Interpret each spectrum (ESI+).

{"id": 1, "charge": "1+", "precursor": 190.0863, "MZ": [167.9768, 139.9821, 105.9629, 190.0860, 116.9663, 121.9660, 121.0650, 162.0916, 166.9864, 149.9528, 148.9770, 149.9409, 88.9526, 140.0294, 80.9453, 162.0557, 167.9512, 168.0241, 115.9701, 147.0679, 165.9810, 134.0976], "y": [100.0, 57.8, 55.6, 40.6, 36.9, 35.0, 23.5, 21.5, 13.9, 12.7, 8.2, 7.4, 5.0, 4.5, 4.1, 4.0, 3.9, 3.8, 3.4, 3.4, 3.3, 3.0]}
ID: Likely inorganic or metal-containing ion. (p = 0.80). RT = 187 s

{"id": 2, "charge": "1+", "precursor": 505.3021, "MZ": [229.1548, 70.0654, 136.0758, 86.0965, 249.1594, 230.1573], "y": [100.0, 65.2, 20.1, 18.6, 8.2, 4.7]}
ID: Tentatively CCC(C)C(NC(=O)C1CCCN1C(=O)C(NC(=O)C(N)Cc1ccc(O)cc1)C(C)CC)C(=O)O or a related isomer (C26H40N4O6, [M+H]+). (p = 0.53). RT = 187 s.
Annotated peaks: m/z 249.1594 C14H21N2O2+; m/z 229.1548 C11H21N2O3+; m/z 136.0758 C8H10NO+; m/z 86.0965 C5H12N+; m/z 70.0654 C4H8N+

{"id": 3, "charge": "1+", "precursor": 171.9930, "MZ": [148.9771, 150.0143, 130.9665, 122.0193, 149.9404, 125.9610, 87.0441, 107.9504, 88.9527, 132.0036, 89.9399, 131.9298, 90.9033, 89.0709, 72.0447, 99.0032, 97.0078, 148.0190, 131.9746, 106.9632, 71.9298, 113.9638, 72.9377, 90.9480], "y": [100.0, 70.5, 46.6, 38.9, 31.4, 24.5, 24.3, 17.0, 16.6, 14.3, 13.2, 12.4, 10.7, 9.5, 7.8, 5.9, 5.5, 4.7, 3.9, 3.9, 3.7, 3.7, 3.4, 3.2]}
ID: Likely inorganic or metal-containing ion. (p = 0.80). RT = 188 s

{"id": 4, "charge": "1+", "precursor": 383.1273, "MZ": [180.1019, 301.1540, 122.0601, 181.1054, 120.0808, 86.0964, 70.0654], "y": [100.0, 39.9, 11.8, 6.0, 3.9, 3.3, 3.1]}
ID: Candidate ion formulas, none certain: C17H23N2O6S+ (score 0.76, explains 95%). If right, neutral C17H22N2O6S, [M+H]+. If C17H23N2O6S+: fragments: 301.1540 C17H21N2O3+, 180.1019 C10H14NO2+, 122.0601 C7H8NO+. RT = 189 s

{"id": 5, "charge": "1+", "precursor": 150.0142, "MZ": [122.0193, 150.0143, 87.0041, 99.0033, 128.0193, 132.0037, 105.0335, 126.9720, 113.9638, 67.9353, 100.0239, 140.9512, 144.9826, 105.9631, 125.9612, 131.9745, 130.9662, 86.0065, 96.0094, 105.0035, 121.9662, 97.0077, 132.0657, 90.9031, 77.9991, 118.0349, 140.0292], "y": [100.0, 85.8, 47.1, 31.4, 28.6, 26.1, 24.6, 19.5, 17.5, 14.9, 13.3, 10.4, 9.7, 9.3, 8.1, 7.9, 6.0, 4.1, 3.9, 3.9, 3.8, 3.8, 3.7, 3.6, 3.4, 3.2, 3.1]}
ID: Neutral losses: H2O to 132.0037, CO to 122.0193. RT = 190 s

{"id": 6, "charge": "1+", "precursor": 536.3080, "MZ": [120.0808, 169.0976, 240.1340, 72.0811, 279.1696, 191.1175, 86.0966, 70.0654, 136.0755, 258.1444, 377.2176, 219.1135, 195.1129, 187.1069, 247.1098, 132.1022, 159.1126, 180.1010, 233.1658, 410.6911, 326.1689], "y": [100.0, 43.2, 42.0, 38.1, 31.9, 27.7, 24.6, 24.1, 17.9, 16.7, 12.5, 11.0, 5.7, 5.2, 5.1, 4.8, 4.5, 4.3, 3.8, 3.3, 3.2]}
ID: Ion formula probably C26H42N5O7+. This scan alone may not settle the call. (p = 0.76). RT = 190 s.
Annotated peaks: m/z 377.2176 C19H29N4O4+ (loss of C7H13NO3); m/z 279.1696 C15H23N2O3+; m/z 258.1444 C11H20N3O4+; m/z 240.1340 C11H18N3O3+; m/z 219.1135 C12H15N2O2+; m/z 195.1129 C10H15N2O2+; m/z 191.1175 C11H15N2O+; m/z 187.1069 C8H15N2O3+; m/z 169.0976 C8H13N2O2+; m/z 159.1126 C7H15N2O2+; m/z 136.0755 C8H10NO+; m/z 132.1022 C6H14NO2+; m/z 120.0808 C8H10N+; m/z 86.0966 C5H12N+; m/z 72.0811 C4H10N+; m/z 70.0654 C4H8N+

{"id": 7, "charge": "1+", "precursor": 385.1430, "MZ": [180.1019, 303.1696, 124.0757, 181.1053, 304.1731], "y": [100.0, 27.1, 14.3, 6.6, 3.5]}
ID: Candidate ion formulas, none certain: C17H25N2O6S+ (score 0.68, explains 93%). If right, neutral C17H24N2O6S, [M+H]+. If C17H25N2O6S+: assigned ions: 303.1696 C17H23N2O3+, 180.1019 C10H14NO2+, 124.0757 C7H10NO+. RT = 191 s

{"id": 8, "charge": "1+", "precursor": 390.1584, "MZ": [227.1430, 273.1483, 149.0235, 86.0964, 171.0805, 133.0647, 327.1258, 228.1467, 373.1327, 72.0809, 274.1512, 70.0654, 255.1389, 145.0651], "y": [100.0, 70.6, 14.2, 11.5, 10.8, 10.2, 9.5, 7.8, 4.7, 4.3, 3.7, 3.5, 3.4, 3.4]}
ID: Ion formula probably C17H28NO7S+. (p = 0.70). RT = 191 s.
Annotated peaks: m/z 373.1327 C17H25O7S+ (loss of NH3); m/z 327.1258 C16H23O5S+ (loss of CH5NO2); m/z 227.1430 C16H19O+ (loss of CH9NO6S); m/z 171.0805 C12H11O+; m/z 149.0235 C8H5O3+; m/z 133.0647 C9H9O+

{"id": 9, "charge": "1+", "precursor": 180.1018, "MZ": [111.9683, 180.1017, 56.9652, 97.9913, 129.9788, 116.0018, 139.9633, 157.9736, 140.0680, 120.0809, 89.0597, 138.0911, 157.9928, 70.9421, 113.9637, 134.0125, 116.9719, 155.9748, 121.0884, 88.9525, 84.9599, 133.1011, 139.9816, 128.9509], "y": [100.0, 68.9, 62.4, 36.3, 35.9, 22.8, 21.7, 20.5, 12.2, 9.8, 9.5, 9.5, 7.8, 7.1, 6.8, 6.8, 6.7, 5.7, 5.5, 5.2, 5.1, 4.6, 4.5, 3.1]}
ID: Composition C10H14NO2+; not identified further. This scan alone may not settle the call. Some main peaks are unassigned, so the spectrum may be mixed. RT = 191 s

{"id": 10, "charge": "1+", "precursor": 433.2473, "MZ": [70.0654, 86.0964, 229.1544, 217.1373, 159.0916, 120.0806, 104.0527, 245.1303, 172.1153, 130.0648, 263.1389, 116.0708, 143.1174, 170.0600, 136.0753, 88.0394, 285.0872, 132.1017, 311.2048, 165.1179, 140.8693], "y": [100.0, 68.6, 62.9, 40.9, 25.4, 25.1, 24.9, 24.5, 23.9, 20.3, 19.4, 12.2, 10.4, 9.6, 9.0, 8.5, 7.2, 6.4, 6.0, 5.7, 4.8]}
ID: Low-mass fragments fit 159.0916 C10H11N2+, 130.0648 C9H8N+, 120.0806 C8H10N+, 116.0708 C5H10NO2+, 88.0394 C3H6NO2+, 86.0964 C5H12N+, 70.0654 C4H8N+. Commonly read as 159.0916 (tryptophan immonium), 130.0648 (indole methylene), 120.0806 (phenylalanine immonium), though other structures fit. Candidate ion formulas, none certain: C19H37N4O5S+ (score 0.18, explains 84%). RT = 192 s

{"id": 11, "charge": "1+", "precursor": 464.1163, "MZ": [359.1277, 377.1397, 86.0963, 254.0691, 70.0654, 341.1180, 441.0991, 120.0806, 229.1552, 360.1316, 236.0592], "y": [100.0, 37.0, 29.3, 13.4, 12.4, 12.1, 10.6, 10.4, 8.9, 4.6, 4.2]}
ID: Low-mass fragments fit 120.0806 C8H10N+, 86.0963 C5H12N+, 70.0654 C4H8N+. Commonly read as 86.0963 (leucine or isoleucine immonium), though other structures fit. RT = 192 s

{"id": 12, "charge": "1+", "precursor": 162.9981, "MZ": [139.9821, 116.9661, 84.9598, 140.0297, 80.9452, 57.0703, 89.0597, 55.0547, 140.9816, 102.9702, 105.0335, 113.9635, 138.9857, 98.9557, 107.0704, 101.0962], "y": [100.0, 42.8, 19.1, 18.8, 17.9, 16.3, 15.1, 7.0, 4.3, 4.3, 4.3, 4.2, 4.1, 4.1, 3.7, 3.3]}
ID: Likely inorganic or metal-containing ion. (p = 0.80). RT = 193 s

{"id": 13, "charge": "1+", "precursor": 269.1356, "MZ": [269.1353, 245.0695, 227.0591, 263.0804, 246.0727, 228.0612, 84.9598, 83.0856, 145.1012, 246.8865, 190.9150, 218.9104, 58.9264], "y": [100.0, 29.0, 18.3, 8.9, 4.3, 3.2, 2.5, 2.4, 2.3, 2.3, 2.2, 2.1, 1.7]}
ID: Composition C12H22NaO5+; not identified further. This ion alone may not settle the call. RT = 194 s

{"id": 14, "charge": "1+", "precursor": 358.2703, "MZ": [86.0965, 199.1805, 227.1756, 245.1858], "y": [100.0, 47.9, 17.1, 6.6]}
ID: Likely formula C18H35N3O4 ([M+H]+, ion C18H36N3O4+). (p = 0.99). RT = 195 s.
Ranked candidates for C18H35N3O4 [M+H]+: Leu-leu-leu, CC(C)CC(N)C(=O)NC(CC(C)C)C(=O)NC(CC(C)C)C(=O)O (0.15); Ile-Ile-Ile, CCC(C)C(N)C(=O)NC(C(=O)NC(C(=O)O)C(C)CC)C(C)CC (0.04); something else (0.81)
Annotated peaks: m/z 245.1858 C12H25N2O3+ (loss of C6H11NO); m/z 227.1756 C12H23N2O2+ (loss of C6H13NO2); m/z 199.1805 C11H23N2O+ (loss of C7H13NO3); m/z 86.0965 C5H12N+

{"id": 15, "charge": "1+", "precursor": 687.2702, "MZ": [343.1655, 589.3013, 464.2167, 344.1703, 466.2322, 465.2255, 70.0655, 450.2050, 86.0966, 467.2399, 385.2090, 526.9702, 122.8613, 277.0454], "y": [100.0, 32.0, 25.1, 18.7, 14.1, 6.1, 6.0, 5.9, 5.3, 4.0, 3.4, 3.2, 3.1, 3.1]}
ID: Low-mass fragments fit 86.0966 C5H12N+, 70.0655 C4H8N+. RT = 195 s

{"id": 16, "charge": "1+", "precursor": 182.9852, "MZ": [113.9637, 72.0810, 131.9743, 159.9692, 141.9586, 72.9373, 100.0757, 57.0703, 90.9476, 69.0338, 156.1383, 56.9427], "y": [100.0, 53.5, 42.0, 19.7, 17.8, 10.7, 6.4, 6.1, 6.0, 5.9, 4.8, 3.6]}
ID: Reads as iron adduct ion (FeC5H7N2O2+). (p = 0.82). RT = 197 s

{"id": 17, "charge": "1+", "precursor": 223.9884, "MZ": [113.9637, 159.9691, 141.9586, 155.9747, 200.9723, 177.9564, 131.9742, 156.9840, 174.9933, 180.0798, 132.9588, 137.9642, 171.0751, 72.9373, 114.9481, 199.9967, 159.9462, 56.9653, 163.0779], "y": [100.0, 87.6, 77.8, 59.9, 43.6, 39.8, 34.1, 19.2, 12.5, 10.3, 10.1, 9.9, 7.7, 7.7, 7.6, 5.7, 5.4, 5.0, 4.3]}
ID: Likely inorganic or metal-containing ion. (p = 0.80). RT = 197 s

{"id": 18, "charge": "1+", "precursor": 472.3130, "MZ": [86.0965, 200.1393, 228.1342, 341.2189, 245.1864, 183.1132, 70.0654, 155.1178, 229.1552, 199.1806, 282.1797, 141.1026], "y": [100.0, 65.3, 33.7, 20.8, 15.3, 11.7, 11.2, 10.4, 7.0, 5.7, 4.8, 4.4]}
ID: Likely formula C22H41N5O6 ([M+H]+, ion C22H42N5O6+). (p = 0.89). RT = 198 s.
Annotated peaks: m/z 341.2189 C16H29N4O4+ (loss of C6H13NO2); m/z 245.1864 C12H25N2O3+; m/z 229.1552 C11H21N2O3+; m/z 228.1342 C10H18N3O3+; m/z 200.1393 C9H18N3O2+; m/z 199.1806 C11H23N2O+; m/z 183.1132 C9H15N2O2+; m/z 155.1178 C8H15N2O+; m/z 141.1026 C7H13N2O+; m/z 86.0965 C5H12N+; m/z 70.0654 C4H8N+

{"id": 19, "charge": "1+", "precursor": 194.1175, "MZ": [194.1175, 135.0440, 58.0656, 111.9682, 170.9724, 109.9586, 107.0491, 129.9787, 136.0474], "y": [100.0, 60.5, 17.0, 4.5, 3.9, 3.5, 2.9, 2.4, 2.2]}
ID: Composition C11H16NO2+; not identified further. This scan alone may not settle the call. (p = 0.98). RT = 198 s.
Ranked candidates for C11H16NO2 [M]+: (4-carboxyphenyl)methyl-trimethylazanium, C[N+](C)(C)Cc1ccc(C(=O)O)cc1 (0.30); something else (0.70)
Annotated peaks: m/z 194.1175 C11H16NO2+ precursor; m/z 135.0440 C8H7O2+ (loss of C3H9N); m/z 107.0491 C7H7O+ (loss of C4H9NO); m/z 58.0656 C3H8N+ (loss of C8H8O2)

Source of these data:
Species: Mus musculus
Acquired on: Q Exactive
Study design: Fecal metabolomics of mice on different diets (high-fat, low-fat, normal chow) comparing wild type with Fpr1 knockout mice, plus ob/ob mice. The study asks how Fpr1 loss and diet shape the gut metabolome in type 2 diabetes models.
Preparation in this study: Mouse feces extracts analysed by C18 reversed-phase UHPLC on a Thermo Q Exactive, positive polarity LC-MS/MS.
Medium: high-fat diet
Genotype: wild type
Material: feces
Data set: SEED - Fpr1
MassIVE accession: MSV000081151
